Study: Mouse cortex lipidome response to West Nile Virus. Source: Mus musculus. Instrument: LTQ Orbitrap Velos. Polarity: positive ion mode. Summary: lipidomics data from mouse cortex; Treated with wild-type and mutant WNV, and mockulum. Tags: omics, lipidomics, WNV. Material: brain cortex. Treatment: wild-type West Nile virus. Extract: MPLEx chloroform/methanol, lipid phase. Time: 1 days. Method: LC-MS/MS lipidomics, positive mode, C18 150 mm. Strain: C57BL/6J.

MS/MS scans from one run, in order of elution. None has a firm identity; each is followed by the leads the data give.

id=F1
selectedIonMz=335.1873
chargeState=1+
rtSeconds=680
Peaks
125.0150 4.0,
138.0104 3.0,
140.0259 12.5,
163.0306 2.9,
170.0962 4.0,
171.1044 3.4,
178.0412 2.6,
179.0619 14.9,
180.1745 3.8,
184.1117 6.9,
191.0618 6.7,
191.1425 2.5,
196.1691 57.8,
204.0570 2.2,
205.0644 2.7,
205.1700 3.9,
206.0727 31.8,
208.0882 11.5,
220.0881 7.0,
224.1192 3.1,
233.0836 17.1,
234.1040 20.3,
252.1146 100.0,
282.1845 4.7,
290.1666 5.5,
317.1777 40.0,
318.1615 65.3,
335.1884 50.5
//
C19H28ClN2O+; most likely C19H27ClN2O as [M+H]+. No structure assigned.
Assigned peaks: 140.0259 C7H7ClN+ | 170.0962 C12H12N+ | 179.0619 C11H12Cl+ | 184.1117 C13H14N+ | 191.0618 C12H12Cl+ | 196.1691 C12H22NO+ | 206.0727 C12H13ClN+ | 208.0882 C12H15ClN+ | 220.0881 C13H15ClN+ | 233.0836 C13H14ClN2+ | 234.1040 C14H17ClN+ | 252.1146 C14H19ClNO+ loss of C5H9N | 290.1666 C18H25ClN+ loss of CH3NO | 317.1777 C19H26ClN2+ loss of H2O | 318.1615 C19H25ClNO+ loss of NH3 | 335.1884 C19H28ClN2O+ (precursor)

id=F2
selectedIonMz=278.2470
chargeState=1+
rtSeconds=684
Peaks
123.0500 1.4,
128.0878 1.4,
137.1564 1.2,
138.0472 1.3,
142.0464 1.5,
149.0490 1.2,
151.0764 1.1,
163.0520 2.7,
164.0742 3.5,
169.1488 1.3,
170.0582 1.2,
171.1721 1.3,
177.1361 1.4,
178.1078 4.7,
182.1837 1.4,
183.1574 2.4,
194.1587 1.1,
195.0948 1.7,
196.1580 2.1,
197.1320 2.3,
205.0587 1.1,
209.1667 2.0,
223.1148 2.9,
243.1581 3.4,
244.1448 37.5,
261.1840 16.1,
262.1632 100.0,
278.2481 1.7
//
Ion formula C18H32NO+; adduct and structure open. This scan alone may not settle the call. Some main peaks are unassigned, so the spectrum may be mixed.

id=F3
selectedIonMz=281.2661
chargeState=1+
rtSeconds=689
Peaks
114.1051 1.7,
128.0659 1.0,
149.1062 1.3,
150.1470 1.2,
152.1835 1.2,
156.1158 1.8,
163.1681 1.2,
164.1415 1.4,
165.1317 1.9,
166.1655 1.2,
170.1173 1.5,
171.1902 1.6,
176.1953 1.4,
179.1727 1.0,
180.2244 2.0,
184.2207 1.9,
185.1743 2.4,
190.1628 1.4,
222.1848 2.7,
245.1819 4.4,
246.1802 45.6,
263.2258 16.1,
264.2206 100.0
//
Best ion formula, uncertain: C18H34NO+. The selected precursor is its M+1 isotope peak.

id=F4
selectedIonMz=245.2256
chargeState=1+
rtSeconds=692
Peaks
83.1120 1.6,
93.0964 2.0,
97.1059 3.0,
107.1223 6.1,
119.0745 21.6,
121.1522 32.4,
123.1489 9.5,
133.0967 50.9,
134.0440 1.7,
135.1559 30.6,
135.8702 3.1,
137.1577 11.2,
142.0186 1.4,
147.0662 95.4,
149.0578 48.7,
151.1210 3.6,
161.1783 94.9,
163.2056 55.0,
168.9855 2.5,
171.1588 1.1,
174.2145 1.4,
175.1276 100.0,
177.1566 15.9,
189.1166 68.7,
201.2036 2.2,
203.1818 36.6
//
Ion formula C18H29+; adduct and structure open. This scan alone may not settle the call. Some main peaks are unassigned, so the spectrum may be mixed.

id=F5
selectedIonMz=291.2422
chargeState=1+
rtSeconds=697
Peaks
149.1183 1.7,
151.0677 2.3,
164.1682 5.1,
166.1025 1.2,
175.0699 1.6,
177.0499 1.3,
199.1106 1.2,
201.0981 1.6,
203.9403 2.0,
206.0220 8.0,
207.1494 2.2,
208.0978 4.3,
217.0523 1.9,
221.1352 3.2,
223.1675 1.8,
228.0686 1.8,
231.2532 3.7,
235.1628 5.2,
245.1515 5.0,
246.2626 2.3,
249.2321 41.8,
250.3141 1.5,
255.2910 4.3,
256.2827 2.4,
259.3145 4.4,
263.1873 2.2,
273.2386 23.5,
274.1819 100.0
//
Ion formula C18H31N2O+; adduct and structure open. This scan alone may not settle the call. Some main peaks are unassigned, so the spectrum may be mixed.

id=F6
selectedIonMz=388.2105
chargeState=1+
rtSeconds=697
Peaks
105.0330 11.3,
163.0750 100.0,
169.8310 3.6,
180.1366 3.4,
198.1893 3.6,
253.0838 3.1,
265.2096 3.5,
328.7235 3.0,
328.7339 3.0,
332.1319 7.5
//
Ion formula C22H30NO5+; adduct and structure open. This scan alone may not settle the call.
Assigned peaks: 105.0330 C7H5O+ | 163.0750 C10H11O2+

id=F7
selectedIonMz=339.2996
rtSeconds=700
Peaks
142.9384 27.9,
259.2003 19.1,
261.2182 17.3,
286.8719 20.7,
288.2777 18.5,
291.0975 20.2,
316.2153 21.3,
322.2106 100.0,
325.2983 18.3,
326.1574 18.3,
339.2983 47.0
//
Best ion formula, uncertain: C20H39N2O2+. This scan alone may not settle the call.

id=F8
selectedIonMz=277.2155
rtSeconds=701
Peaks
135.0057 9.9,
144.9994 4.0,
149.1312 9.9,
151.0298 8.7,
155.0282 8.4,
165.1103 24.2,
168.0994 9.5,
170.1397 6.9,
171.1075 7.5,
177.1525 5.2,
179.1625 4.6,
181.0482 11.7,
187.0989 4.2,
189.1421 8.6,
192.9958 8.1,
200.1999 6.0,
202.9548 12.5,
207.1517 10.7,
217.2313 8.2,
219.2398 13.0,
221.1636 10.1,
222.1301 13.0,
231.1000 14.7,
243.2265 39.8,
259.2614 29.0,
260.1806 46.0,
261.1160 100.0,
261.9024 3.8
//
Best ion formula, uncertain: C18H29O2+. This scan alone may not settle the call. Some main peaks are unassigned, so the spectrum may be mixed.
